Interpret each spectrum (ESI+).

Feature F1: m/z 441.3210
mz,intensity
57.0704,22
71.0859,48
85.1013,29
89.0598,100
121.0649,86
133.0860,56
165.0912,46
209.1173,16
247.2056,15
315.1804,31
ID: [M+H]+ of C25H44O6; a weak lead is CCCCCCC(C)(C)c1ccc(OCCOCCOCCOCCOCCO)cc1 or something close to it. Class: Benzene and substituted derivatives. Elutes at 4.8 min.
Chance of each structure for C25H44O6 [M+H]+: CCCCCCC(C)(C)c1ccc(OCCOCCOCCOCCOCCO)cc1, p=0.19; CCCCCCCCCc1ccc(OCCOCCOCCOCCOCCO)cc1, p=0.13; none of these, p=0.68
Fragment ions: 57.0704 C4H9+; 71.0859 C5H11+; 85.1013 C6H13+; 121.0649 C8H9O+; 165.0912 C10H13O2+; 209.1173 C12H17O3+; 247.2056 C17H27O+; 315.1804 C16H27O6+

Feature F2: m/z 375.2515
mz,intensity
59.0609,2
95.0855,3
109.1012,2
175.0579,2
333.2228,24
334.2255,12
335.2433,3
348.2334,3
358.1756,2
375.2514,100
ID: Ion formula probably C23H35O4+. This scan alone may not settle the call. Elutes at 4.8 min.

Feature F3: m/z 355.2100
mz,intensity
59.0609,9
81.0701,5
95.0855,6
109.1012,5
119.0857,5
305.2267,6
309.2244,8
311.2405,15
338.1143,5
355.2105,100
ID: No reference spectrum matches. No formula scored well. Low-mass fragments fit 119.0857 C9H11+, 109.1012 C8H13+, 95.0855 C7H11+, 81.0701 C6H9+, 59.0609 C2H7N2+. Elutes at 4.8 min.

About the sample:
Source given for the study: environmental samples
Instrument: Q Exactive
Preparation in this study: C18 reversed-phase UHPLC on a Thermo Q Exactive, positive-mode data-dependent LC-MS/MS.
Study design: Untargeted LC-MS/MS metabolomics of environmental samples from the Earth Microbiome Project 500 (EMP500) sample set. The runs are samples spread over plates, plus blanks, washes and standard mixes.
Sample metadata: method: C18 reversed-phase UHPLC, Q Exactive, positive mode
Dataset: EMP 500 Metabolomics
Tags: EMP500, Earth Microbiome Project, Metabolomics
